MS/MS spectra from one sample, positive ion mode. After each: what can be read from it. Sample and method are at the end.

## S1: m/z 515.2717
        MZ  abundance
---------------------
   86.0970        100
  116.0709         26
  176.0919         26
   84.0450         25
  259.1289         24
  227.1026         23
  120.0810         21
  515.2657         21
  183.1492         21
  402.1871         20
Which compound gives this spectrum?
By mass alone: 120.0810 C8H10N+, 116.0709 C5H10NO2+, 86.0970 C5H12N+, 84.0450 C4H6NO+. Observed at 268 s.

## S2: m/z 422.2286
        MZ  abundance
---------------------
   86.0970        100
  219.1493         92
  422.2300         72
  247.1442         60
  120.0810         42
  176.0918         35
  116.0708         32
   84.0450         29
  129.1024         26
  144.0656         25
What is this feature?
Best ion formula, uncertain: C21H32N3O6+. Confidence 0.50. Observed at 268 s.
Peak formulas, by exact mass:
  84.0450 C4H6NO+
  86.0970 C5H12N+
  116.0708 C5H10NO2+
  120.0810 C8H10N+
  129.1024 C6H13N2O+
  144.0656 C6H10NO3+
  176.0918 C7H14NO4+
  219.1493 C13H19N2O+
  247.1442 C14H19N2O2+
  422.2300 C21H32N3O6+ (precursor)

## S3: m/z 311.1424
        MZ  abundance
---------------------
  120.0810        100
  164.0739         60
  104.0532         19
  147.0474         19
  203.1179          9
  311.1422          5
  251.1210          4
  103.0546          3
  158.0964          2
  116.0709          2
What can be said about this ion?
Likely COC(=O)C(CCSC)NC(=O)C(N)Cc1ccccc1 or a close isomer (C15H22N2O3S, [M+H]+). Confidence 0.74. Observed at 269 s.
Peak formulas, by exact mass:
  104.0532 C4H10NS+
  120.0810 C8H10N+
  147.0474 C6H11O2S+
  164.0739 C6H14NO2S+
  203.1179 C12H15N2O+
  311.1422 C15H23N2O3S+ (precursor)
Chance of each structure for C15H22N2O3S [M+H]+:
  COC(=O)C(CCSC)NC(=O)C(N)Cc1ccccc1 (74%)
  not listed (26%)

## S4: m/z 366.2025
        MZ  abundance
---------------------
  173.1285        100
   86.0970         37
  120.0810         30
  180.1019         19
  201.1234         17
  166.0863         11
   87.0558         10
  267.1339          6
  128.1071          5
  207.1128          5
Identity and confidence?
[M+H]+ of C18H27N3O5; a weak lead is Ser-Leu-Phe, CC(C)CC(NC(=O)C(N)CO)C(=O)NC(Cc1ccccc1)C(=O)O or something close to it. Confidence 0.53. Observed at 270 s.
Peak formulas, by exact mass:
  86.0970 C5H12N+
  87.0558 C3H7N2O+
  120.0810 C8H10N+
  128.1071 C7H14NO+
  166.0863 C9H12NO2+
  173.1285 C8H17N2O2+
  180.1019 C10H14NO2+
  201.1234 C9H17N2O3+
  207.1128 C11H15N2O2+
  267.1339 C13H19N2O4+ (C5H9NO lost)
Chance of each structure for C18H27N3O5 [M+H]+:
  Ser-Leu-Phe, CC(C)CC(NC(=O)C(N)CO)C(=O)NC(Cc1ccccc1)C(=O)O (26%)
  Ser-Ile-Phe, CCC(C)C(NC(=O)C(N)CO)C(=O)NC(Cc1ccccc1)C(=O)O (7%)
  not listed (67%)

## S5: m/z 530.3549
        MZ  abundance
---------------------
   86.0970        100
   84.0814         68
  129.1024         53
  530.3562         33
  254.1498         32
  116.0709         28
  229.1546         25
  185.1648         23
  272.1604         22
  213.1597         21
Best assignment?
Best ion formula, uncertain: C25H48N5O7+. The call may need more than this one scan. Confidence 0.60. Observed at 272 s.
Peak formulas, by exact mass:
  84.0814 C5H10N+
  86.0970 C5H12N+
  116.0709 C5H10NO2+
  129.1024 C6H13N2O+
  185.1648 C10H21N2O+
  213.1597 C11H21N2O2+
  229.1546 C11H21N2O3+
  254.1498 C12H20N3O3+
  272.1604 C12H22N3O4+
  530.3562 C25H48N5O7+ (precursor)

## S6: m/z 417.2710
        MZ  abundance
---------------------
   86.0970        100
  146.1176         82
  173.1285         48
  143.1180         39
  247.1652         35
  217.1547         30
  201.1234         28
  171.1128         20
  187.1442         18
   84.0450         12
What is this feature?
Likely formula C19H36N4O6 ([M+H]+, ion C19H37N4O6+). Confidence 0.82. Observed at 273 s.
Peak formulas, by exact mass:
  84.0450 C4H6NO+
  86.0970 C5H12N+
  143.1180 C7H15N2O+
  146.1176 C7H16NO2+
  171.1128 C8H15N2O2+
  173.1285 C8H17N2O2+
  187.1442 C9H19N2O2+
  201.1234 C9H17N2O3+
  217.1547 C10H21N2O3+
  247.1652 C11H23N2O4+

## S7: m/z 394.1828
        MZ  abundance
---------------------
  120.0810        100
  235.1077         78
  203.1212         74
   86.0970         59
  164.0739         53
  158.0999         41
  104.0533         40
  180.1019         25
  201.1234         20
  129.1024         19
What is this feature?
By mass alone: 129.1024 C6H13N2O+, 120.0810 C8H10N+, 86.0970 C5H12N+. Candidate ion formulas, none certain: C16H32N3O4S2+ 0.16. Observed at 274 s.

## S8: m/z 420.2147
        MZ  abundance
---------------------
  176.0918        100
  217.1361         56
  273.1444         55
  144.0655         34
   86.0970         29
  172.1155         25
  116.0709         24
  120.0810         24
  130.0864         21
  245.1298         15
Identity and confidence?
Likely formula C18H33N3O6S ([M+H]+, ion C18H34N3O6S+). Confidence 0.82. Observed at 275 s.
Peak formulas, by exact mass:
  86.0970 C5H12N+
  116.0709 C5H10NO2+
  120.0810 C8H10N+
  130.0864 C6H12NO2+
  144.0655 C6H10NO3+
  172.1155 C9H18NS+
  176.0918 C7H14NO4+
  273.1444 C12H21N2O5+

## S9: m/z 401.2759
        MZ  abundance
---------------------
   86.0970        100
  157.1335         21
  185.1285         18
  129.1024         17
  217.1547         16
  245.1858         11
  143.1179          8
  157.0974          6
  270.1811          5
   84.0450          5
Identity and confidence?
Likely formula C19H36N4O5 ([M+H]+, ion C19H37N4O5+). Confidence 0.82. Observed at 276 s.
Peak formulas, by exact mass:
  84.0450 C4H6NO+
  86.0970 C5H12N+
  129.1024 C6H13N2O+
  143.1179 C7H15N2O+
  157.0974 C7H13N2O2+
  157.1335 C8H17N2O+
  185.1285 C9H17N2O2+
  217.1547 C10H21N2O3+
  245.1858 C12H25N2O3+
  270.1811 C13H24N3O3+

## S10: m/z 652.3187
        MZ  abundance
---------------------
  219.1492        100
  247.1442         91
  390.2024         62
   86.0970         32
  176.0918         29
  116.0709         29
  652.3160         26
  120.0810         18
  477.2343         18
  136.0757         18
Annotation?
By mass alone: 136.0757 C8H10NO+, 120.0810 C8H10N+, 116.0709 C5H10NO2+, 86.0970 C5H12N+. Observed at 277 s.

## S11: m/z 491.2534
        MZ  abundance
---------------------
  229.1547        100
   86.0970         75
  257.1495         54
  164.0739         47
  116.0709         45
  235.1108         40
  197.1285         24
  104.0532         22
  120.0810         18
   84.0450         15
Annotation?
By mass alone: 120.0810 C8H10N+, 116.0709 C5H10NO2+, 86.0970 C5H12N+, 84.0450 C4H6NO+. Observed at 278 s.

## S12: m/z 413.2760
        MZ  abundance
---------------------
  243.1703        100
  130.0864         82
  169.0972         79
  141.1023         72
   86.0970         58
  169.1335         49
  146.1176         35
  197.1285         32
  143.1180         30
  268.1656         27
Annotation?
Likely formula C20H36N4O5 ([M+H]+, ion C20H37N4O5+). Confidence 0.84. Observed at 281 s.
Peak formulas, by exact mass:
  86.0970 C5H12N+
  130.0864 C6H12NO2+
  141.1023 C7H13N2O+
  143.1180 C7H15N2O+
  146.1176 C7H16NO2+
  169.0972 C8H13N2O2+
  169.1335 C9H17N2O+
  197.1285 C10H17N2O2+
  243.1703 C12H23N2O3+
  268.1656 C13H22N3O3+

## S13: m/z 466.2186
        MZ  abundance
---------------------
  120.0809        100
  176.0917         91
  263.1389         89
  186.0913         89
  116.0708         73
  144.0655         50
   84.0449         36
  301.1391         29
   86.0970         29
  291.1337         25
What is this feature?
Neutral losses: C8H13NO5 to 263.1389. Candidate ion formulas, none certain: C22H32N3O8+ 0.50. Top candidate: [M+H]+ of C22H31N3O8. Under C22H32N3O8+: fragments: 301.1391 C13H21N2O6+, 291.1337 C15H19N2O4+, 263.1389 C14H19N2O3+, 186.0913 C12H12NO+, 176.0917 C7H14NO4+, 144.0655 C6H10NO3+, 120.0809 C8H10N+, 116.0708 C5H10NO2+, 86.0970 C5H12N+, 84.0449 C4H6NO+. Observed at 281 s.

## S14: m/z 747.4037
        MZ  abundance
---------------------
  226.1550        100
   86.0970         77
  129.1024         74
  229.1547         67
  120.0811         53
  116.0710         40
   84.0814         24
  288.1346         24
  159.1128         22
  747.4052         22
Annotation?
By mass alone: 159.1128 C7H15N2O2+, 129.1024 C6H13N2O+, 120.0811 C8H10N+, 116.0710 C5H10NO2+, 86.0970 C5H12N+, 84.0814 C5H10N+. Observed at 282 s.

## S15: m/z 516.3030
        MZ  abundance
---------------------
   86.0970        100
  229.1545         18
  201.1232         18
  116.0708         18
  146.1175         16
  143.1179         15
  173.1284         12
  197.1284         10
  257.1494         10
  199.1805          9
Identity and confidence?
Likely formula C23H41N5O8 ([M+H]+, ion C23H42N5O8+). This scan alone may not settle the call. Confidence 0.91. Observed at 284 s.
Peak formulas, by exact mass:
  86.0970 C5H12N+
  116.0708 C5H10NO2+
  143.1179 C7H15N2O+
  146.1175 C7H16NO2+
  173.1284 C8H17N2O2+
  197.1284 C10H17N2O2+
  199.1805 C11H23N2O+
  201.1232 C9H17N2O3+
  229.1545 C11H21N2O3+
  257.1494 C12H21N2O4+

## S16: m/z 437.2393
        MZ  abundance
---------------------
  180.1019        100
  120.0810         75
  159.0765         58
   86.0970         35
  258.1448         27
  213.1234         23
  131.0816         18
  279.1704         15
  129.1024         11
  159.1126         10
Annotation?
Likely formula C21H32N4O6 ([M+H]+, ion C21H33N4O6+). Confidence 0.79. Observed at 286 s.
Peak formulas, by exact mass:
  86.0970 C5H12N+
  120.0810 C8H10N+
  129.1024 C6H13N2O+
  131.0816 C5H11N2O2+
  159.0765 C6H11N2O3+
  159.1126 C7H15N2O2+
  180.1019 C10H14NO2+
  213.1234 C10H17N2O3+
  258.1448 C11H20N3O4+
  279.1704 C15H23N2O3+

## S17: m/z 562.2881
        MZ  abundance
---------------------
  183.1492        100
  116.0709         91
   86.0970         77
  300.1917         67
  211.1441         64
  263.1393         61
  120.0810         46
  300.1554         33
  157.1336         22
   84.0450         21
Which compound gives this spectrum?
By mass alone: 157.1336 C8H17N2O+, 120.0810 C8H10N+, 116.0709 C5H10NO2+, 86.0970 C5H12N+, 84.0450 C4H6NO+. Observed at 286 s.

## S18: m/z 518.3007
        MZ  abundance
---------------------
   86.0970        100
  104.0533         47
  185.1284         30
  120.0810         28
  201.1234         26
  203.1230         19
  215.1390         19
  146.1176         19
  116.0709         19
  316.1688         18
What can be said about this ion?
By mass alone: 146.1176 C7H16NO2+, 120.0810 C8H10N+, 116.0709 C5H10NO2+, 86.0970 C5H12N+. Observed at 287 s.

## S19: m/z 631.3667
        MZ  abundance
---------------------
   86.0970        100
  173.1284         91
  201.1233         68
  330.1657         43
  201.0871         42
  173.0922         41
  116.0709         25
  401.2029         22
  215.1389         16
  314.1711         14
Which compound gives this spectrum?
Likely formula C28H50N6O10 ([M+H]+, ion C28H51N6O10+). Confidence 0.82. Observed at 287 s.
Peak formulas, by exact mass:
  86.0970 C5H12N+
  116.0709 C5H10NO2+
  173.0922 C7H13N2O3+
  173.1284 C8H17N2O2+
  201.0871 C8H13N2O4+
  201.1233 C9H17N2O3+
  215.1389 C10H19N2O3+
  314.1711 C14H24N3O5+
  330.1657 C14H24N3O6+
  401.2029 C17H29N4O7+

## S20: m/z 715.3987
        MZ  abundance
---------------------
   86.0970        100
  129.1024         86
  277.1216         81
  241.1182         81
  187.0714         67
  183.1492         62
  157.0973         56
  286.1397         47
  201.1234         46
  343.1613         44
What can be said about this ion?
By mass alone: 157.0973 C7H13N2O2+, 129.1024 C6H13N2O+, 86.0970 C5H12N+. Observed at 289 s.

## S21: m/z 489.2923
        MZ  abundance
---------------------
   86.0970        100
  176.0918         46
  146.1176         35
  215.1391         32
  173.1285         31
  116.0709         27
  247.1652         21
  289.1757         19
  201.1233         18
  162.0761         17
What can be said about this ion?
Best ion formula, uncertain: C22H41N4O8+. This ion alone may not settle the call. Confidence 0.61. Observed at 290 s.
Peak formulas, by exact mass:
  86.0970 C5H12N+
  116.0709 C5H10NO2+
  146.1176 C7H16NO2+
  162.0761 C6H12NO4+
  173.1285 C8H17N2O2+
  176.0918 C7H14NO4+
  201.1233 C9H17N2O3+
  215.1391 C10H19N2O3+
  247.1652 C11H23N2O4+
  289.1757 C13H25N2O5+

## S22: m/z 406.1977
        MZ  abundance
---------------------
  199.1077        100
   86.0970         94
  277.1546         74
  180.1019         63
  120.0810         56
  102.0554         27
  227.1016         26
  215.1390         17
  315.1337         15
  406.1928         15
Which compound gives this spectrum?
Neutral losses: C5H7NO3 to 277.1546. By mass alone: 120.0810 C8H10N+, 102.0554 C4H8NO2+, 86.0970 C5H12N+. Candidate ion formulas, none certain: C20H28N3O6+ 0.10. Observed at 291 s.

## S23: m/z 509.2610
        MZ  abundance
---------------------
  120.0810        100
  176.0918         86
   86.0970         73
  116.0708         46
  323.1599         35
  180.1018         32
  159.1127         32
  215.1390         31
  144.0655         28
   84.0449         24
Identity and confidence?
By mass alone: 159.1127 C7H15N2O2+, 144.0655 C6H10NO3+, 120.0810 C8H10N+, 116.0708 C5H10NO2+, 86.0970 C5H12N+, 84.0449 C4H6NO+. Observed at 292 s.

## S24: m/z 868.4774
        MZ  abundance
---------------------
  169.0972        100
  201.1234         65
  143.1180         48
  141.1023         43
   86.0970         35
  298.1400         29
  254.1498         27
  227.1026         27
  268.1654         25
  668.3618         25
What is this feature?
By mass alone: 169.0972 C8H13N2O2+, 143.1180 C7H15N2O+, 141.1023 C7H13N2O+, 86.0970 C5H12N+. Observed at 295 s.

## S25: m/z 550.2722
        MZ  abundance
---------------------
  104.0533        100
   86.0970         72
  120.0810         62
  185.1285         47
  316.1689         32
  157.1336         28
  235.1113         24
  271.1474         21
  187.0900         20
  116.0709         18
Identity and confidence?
By mass alone: 157.1336 C8H17N2O+, 120.0810 C8H10N+, 116.0709 C5H10NO2+, 86.0970 C5H12N+. Observed at 298 s.

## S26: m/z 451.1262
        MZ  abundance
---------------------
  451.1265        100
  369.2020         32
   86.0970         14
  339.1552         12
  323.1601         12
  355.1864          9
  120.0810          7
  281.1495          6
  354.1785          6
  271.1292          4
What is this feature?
By mass alone: 120.0810 C8H10N+, 86.0970 C5H12N+. Observed at 298 s.

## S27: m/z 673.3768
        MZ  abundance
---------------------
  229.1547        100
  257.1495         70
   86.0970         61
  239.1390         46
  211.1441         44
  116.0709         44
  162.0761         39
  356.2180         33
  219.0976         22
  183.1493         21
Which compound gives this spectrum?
Likely formula C30H52N6O11 ([M+H]+, ion C30H53N6O11+). Confidence 0.81. Observed at 298 s.
Peak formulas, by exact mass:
  86.0970 C5H12N+
  116.0709 C5H10NO2+
  162.0761 C6H12NO4+
  183.1493 C10H19N2O+
  211.1441 C11H19N2O2+
  219.0976 C8H15N2O5+
  229.1547 C11H21N2O3+
  239.1390 C12H19N2O3+
  257.1495 C12H21N2O4+
  356.2180 C17H30N3O5+

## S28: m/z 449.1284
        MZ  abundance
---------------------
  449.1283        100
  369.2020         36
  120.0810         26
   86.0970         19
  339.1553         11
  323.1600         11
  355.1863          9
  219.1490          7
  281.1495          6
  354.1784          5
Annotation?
By mass alone: 120.0810 C8H10N+, 86.0970 C5H12N+. Observed at 299 s.

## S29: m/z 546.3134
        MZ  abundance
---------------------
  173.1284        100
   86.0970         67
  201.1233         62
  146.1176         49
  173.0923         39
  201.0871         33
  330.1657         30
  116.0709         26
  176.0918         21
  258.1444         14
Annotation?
Likely formula C24H43N5O9 ([M+H]+, ion C24H44N5O9+). Likely class: Carboxylic acids and derivatives. This scan alone may not settle the call. Confidence 0.90. Observed at 299 s.
Peak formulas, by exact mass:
  86.0970 C5H12N+
  116.0709 C5H10NO2+
  146.1176 C7H16NO2+
  173.0923 C7H13N2O3+
  173.1284 C8H17N2O2+
  176.0918 C7H14NO4+
  201.0871 C8H13N2O4+
  201.1233 C9H17N2O3+
  258.1444 C11H20N3O4+
  330.1657 C14H24N3O6+

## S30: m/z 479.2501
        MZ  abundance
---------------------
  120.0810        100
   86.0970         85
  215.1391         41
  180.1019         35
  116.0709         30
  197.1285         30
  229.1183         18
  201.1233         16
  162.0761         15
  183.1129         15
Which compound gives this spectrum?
Likely formula C23H34N4O7 ([M+H]+, ion C23H35N4O7+). Confidence 0.76. Observed at 303 s.
Peak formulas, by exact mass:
  86.0970 C5H12N+
  116.0709 C5H10NO2+
  120.0810 C8H10N+
  162.0761 C6H12NO4+
  180.1019 C10H14NO2+
  183.1129 C9H15N2O2+
  197.1285 C10H17N2O2+
  201.1233 C9H17N2O3+
  215.1391 C10H19N2O3+
  229.1183 C10H17N2O4+

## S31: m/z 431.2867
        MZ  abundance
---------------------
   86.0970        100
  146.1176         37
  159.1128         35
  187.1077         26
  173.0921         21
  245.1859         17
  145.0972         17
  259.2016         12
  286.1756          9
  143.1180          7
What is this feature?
Best ion formula, uncertain: C20H39N4O6+. Confidence 0.51. Observed at 303 s.
Peak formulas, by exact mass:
  86.0970 C5H12N+
  143.1180 C7H15N2O+
  145.0972 C6H13N2O2+
  146.1176 C7H16NO2+
  159.1128 C7H15N2O2+
  173.0921 C7H13N2O3+
  187.1077 C8H15N2O3+
  245.1859 C12H25N2O3+
  259.2016 C13H27N2O3+
  286.1756 C13H24N3O4+

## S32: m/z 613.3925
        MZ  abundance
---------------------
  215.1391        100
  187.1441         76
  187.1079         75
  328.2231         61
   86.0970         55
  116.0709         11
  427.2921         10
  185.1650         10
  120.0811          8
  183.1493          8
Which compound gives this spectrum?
[M+H]+ of C29H52N6O8; a weak lead is CCC(C)C(NC(=O)C(N)C(C)O)C(=O)NC(CC(C)C)C(=O)NC(C)C(=O)N1CCCC1C(=O)NC(C(=O)O)C(C)C or something close to it. Confidence 0.50. Observed at 305 s.
Peak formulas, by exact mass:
  86.0970 C5H12N+
  116.0709 C5H10NO2+
  120.0811 C8H10N+
  183.1493 C10H19N2O+
  185.1650 C10H21N2O+
  187.1079 C8H15N2O3+
  187.1441 C9H19N2O2+
  215.1391 C10H19N2O3+
  328.2231 C16H30N3O4+
  427.2921 C21H39N4O5+

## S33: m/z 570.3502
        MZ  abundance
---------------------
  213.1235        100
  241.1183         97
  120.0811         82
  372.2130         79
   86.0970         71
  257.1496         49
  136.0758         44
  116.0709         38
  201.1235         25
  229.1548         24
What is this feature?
Best ion formula, uncertain: C27H48N5O8+. The call may need more than this one scan. Confidence 0.63. Observed at 305 s.
Peak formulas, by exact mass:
  86.0970 C5H12N+
  116.0709 C5H10NO2+
  120.0811 C8H10N+
  136.0758 C8H10NO+
  201.1235 C9H17N2O3+
  213.1235 C10H17N2O3+
  229.1548 C11H21N2O3+
  241.1183 C11H17N2O4+
  257.1496 C12H21N2O4+
  372.2130 C17H30N3O6+

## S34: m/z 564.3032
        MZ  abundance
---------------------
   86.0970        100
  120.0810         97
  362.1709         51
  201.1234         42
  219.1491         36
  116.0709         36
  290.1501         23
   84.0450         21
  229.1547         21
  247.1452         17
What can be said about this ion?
Best ion formula, uncertain: C27H42N5O8+. The call may need more than this one scan. Confidence 0.77. Observed at 305 s.
Peak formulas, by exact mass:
  84.0450 C4H6NO+
  86.0970 C5H12N+
  116.0709 C5H10NO2+
  120.0810 C8H10N+
  201.1234 C9H17N2O3+
  219.1491 C13H19N2O+
  229.1547 C11H21N2O3+
  247.1452 C14H19N2O2+
  290.1501 C15H20N3O3+
  362.1709 C18H24N3O5+

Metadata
Source given for the study: environmental samples
Mass spectrometer: Q Exactive
Extract: PPL solid-phase extraction
Method: positive mode
Material: seawater dissolved organic matter
Study: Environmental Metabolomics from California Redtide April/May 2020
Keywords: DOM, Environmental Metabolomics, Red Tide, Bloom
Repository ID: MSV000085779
